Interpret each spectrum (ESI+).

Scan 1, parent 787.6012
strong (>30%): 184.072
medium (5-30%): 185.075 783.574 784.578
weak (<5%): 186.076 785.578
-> Best ion formula, uncertain: C44H85NO8P+. What was isolated is the M+1 isotope of that ion. Retention time: 594 s.

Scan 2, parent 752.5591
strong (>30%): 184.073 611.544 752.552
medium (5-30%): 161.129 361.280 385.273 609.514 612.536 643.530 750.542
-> Best ion formula, uncertain: C43H79NO7P+. Class: Glycerophospholipids. Retention time: 593 s.
Fragment ions: 184.073 = C5H15NO4P+ | 611.544 = C41H71O3+ | 612.536 = C40H70NO3+ | 752.552 = C43H79NO7P+ precursor

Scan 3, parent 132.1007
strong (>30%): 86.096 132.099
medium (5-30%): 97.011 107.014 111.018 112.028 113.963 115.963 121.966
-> Losses from the precursor: CH2O2 to 86.096. By mass alone: 86.096 C5H12N+. Tentative formulas, best first: C6H14NO2+, score 0.19. Retention time: 529 s.

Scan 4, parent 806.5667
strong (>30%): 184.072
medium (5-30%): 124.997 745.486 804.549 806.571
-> C46H81NO8P+; most likely C46H80NO8P as [M+H]+. No structure assigned. Class: Glycerophospholipids. This scan alone may not settle the call. Retention time: 525 s.
Fragment ions: 184.072 = C5H15NO4P+ | 806.571 = C46H81NO8P+ precursor

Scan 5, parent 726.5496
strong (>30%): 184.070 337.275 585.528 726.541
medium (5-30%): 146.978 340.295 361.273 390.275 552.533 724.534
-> Best ion formula, uncertain: C41H77NO7P+. This scan alone may not settle the call. Retention time: 602 s.
Fragment ions: 337.275 = C21H37O3+ | 361.273 = C23H37O3+ | 552.533 = C35H70NO3+ | 585.528 = C39H69O3+

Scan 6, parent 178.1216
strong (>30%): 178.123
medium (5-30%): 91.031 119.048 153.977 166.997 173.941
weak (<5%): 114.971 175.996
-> Composition C11H16NO+; not identified further. This scan alone may not settle the call. Retention time: 566 s.

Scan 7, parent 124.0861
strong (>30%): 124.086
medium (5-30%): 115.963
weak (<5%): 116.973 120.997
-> Composition C6H10N3+; not identified further. This scan alone may not settle the call. Retention time: 597 s.

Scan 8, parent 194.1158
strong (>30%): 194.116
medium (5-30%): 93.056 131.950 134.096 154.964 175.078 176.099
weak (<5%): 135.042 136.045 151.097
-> Composition C11H16NO2+; not identified further. This scan alone may not settle the call. Retention time: 581 s.

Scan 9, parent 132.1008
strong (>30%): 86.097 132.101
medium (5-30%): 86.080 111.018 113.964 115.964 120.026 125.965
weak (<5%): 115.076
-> C6H14NO2+; most likely C6H13NO2 as [M+H]+. No structure assigned. Class: Carboxylic acids and derivatives. Retention time: 595 s.
Fragment ions: 86.097 = C5H12N+ | 115.076 = C6H11O2+ | 132.101 = C6H14NO2+ precursor
Possible structures for C6H13NO2 [M+H]+ (probability): Isoleucine, CCC(C)C(N)C(=O)O (18%) | Leucine, CC(C)CC(N)C(=O)O (4%) | none of these (78%)

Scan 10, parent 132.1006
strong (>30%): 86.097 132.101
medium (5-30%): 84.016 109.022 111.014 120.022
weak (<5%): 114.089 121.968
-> C6H14NO2+; most likely C6H13NO2 as [M+H]+. No structure assigned. Class: Carboxylic acids and derivatives. This scan alone may not settle the call. Retention time: 531 s.
Fragment ions: 86.097 = C5H12N+ | 114.089 = C6H12NO+ | 132.101 = C6H14NO2+ precursor
Possible structures for C6H13NO2 [M+H]+ (probability): Leucine, CC(C)CC(N)C(=O)O (16%) | Isoleucine, CCC(C)C(N)C(=O)O (3%) | none of these (81%)

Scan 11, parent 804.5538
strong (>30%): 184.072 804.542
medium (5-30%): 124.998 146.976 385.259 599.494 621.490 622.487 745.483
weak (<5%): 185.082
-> C46H79NO8P+; most likely C46H78NO8P as [M+H]+. No structure assigned. Retention time: 559 s.
Fragment ions: 124.998 = C2H6O4P+ | 184.072 = C5H15NO4P+ | 185.082 = C9H13O4+ | 745.483 = C43H70O8P+

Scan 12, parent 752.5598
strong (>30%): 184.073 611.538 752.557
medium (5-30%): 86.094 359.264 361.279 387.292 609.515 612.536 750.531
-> Best ion formula, uncertain: C43H79NO7P+. Class: Glycerophospholipids. Retention time: 590 s.
Fragment ions: 184.073 = C5H15NO4P+ | 611.538 = C41H71O3+ | 612.536 = C40H70NO3+ | 752.557 = C43H79NO7P+ precursor

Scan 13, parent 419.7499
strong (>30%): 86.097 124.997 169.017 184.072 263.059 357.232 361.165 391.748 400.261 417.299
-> By mass alone: 86.097 C5H12N+. Retention time: 575 s.

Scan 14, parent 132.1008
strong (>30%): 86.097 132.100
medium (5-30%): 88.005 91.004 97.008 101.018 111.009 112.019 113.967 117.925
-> C6H14NO2+; most likely C6H13NO2 as [M+H]+. No structure assigned. Retention time: 565 s.
Fragment ions: 86.097 = C5H12N+ | 132.100 = C6H14NO2+ precursor
Possible structures for C6H13NO2 [M+H]+ (probability): Leucine, CC(C)CC(N)C(=O)O (25%) | none of these (75%)

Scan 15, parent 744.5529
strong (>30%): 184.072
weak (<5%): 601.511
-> Best ion formula, uncertain: C41H79NO8P+. Class: Glycerophospholipids. Retention time: 517 s.
Fragment ions: 184.072 = C5H15NO4P+

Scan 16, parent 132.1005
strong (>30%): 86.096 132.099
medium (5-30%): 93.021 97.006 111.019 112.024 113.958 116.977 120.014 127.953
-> [M+H]+ of C6H13NO2; a weak lead is Leucine, CC(C)CC(N)C(=O)O or something close to it. Class: Carboxylic acids and derivatives. This scan alone may not settle the call. Retention time: 532 s.
Fragment ions: 86.096 = C5H12N+
Possible structures for C6H13NO2 [M+H]+ (probability): Leucine, CC(C)CC(N)C(=O)O (59%) | Isoleucine, CCC(C)C(N)C(=O)O (5%) | none of these (36%)

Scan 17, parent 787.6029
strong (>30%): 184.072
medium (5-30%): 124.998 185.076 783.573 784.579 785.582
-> Composition C44H85NO8P+; not identified further. What was isolated is the M+1 isotope of that ion. Retention time: 597 s.

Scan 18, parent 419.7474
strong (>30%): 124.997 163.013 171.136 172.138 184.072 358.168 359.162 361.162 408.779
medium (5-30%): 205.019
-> No confident match or formula. Retention time: 601 s.

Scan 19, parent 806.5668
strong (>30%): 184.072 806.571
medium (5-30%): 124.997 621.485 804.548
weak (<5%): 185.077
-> C46H81NO8P+; most likely C46H80NO8P as [M+H]+. No structure assigned. Class: Glycerophospholipids. Retention time: 530 s.
Fragment ions: 184.072 = C5H15NO4P+ | 806.571 = C46H81NO8P+ precursor

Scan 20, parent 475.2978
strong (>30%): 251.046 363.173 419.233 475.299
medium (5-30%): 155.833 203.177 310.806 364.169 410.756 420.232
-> Best ion formula, uncertain: C28H44O4P+. Retention time: 598 s.
Fragment ions: 251.046 = C12H12O4P+ | 363.173 = C20H28O4P+ | 419.233 = C24H36O4P+ | 475.299 = C28H44O4P+ precursor
Possible structures for C28H43O4P [M+H]+ (probability): CC(C)(C)CC(C)(C)c1ccc(OP(=O)(O)Oc2ccc(C(C)(C)CC(C)(C)C)cc2)cc1 (38%) | bis(4-octylphenyl) hydrogen phosphate, CCCCCCCCc1ccc(OP(=O)(O)Oc2ccc(CCCCCCCC)cc2)cc1 (6%) | bis(2,4-ditert-butylphenyl) hydrogen phosphate, CC(C)(C)c1ccc(OP(=O)(O)Oc2ccc(C(C)(C)C)cc2C(C)(C)C)c(C(C)(C)C)c1 (6%) | bis[4-(2-methylheptan-2-yl)phenyl] hydrogen phosphate, CCCCCC(C)(C)c1ccc(OP(=O)(O)Oc2ccc(C(C)(C)CCCCC)cc2)cc1 (3%) | none of these (47%)

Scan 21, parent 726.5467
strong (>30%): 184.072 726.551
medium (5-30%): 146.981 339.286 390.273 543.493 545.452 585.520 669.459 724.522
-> Best ion formula, uncertain: C41H77NO7P+. Retention time: 611 s.
Fragment ions: 184.072 = C5H15NO4P+ | 339.286 = C21H39O3+ | 390.273 = C20H41NO4P+ | 585.520 = C39H69O3+ | 726.551 = C41H77NO7P+ precursor

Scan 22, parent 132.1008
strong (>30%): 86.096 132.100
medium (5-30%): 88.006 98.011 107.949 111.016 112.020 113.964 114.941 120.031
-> Losses from the precursor: CH2O2 to 86.096. By mass alone: 86.096 C5H12N+. Retention time: 563 s.

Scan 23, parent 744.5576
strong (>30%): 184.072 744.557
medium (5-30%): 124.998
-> Best ion formula, uncertain: C41H79NO8P+. Class: Glycerophospholipids. Retention time: 516 s.
Fragment ions: 184.072 = C5H15NO4P+ | 744.557 = C41H79NO8P+ precursor

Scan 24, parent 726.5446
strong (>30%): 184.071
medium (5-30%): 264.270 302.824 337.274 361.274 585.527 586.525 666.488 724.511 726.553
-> Best ion formula, uncertain: C41H77NO7P+. Class: Glycerophospholipids. Retention time: 603 s.
Fragment ions: 184.071 = C5H15NO4P+ | 264.270 = C18H34N+ | 337.274 = C21H37O3+ | 361.274 = C23H37O3+ | 585.527 = C39H69O3+ | 666.488 = C38H69NO6P+

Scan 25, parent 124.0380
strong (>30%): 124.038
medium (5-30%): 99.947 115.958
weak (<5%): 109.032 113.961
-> Composition C6H6NO2+; not identified further. This scan alone may not settle the call. Retention time: 563 s.

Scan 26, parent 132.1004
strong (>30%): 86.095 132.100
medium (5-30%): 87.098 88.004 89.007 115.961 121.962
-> Losses from the precursor: CH2O2 to 86.095. By mass alone: 86.095 C5H12N+. Tentative formulas, best first: C6H14NO2+, score 0.28. Retention time: 594 s.

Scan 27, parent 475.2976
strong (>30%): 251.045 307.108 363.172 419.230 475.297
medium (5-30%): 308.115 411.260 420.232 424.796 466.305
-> Best ion formula, uncertain: C28H44O4P+. Retention time: 599 s.
Fragment ions: 251.045 = C12H12O4P+ | 307.108 = C16H20O4P+ | 363.172 = C20H28O4P+ | 419.230 = C24H36O4P+ | 475.297 = C28H44O4P+ precursor
Possible structures for C28H43O4P [M+H]+ (probability): CC(C)(C)CC(C)(C)c1ccc(OP(=O)(O)Oc2ccc(C(C)(C)CC(C)(C)C)cc2)cc1 (21%) | bis(2,4-ditert-butylphenyl) hydrogen phosphate, CC(C)(C)c1ccc(OP(=O)(O)Oc2ccc(C(C)(C)C)cc2C(C)(C)C)c(C(C)(C)C)c1 (4%) | bis(4-octylphenyl) hydrogen phosphate, CCCCCCCCc1ccc(OP(=O)(O)Oc2ccc(CCCCCCCC)cc2)cc1 (4%) | none of these (71%)

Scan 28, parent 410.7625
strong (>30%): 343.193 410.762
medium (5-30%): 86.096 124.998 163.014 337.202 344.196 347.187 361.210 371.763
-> By mass alone: 86.096 C5H12N+. Retention time: 563 s.

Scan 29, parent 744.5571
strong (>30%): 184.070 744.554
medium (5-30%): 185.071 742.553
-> Best ion formula, uncertain: C41H79NO8P+. Retention time: 512 s.

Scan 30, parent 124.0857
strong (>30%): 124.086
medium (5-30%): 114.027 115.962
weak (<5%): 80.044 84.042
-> Best ion formula, uncertain: C6H10N3+. This scan alone may not settle the call. Retention time: 565 s.

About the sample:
Acquired on: maXis
Study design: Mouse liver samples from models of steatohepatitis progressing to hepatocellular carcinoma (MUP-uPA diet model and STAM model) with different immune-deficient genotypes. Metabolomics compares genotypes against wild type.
Run type: blank
Study: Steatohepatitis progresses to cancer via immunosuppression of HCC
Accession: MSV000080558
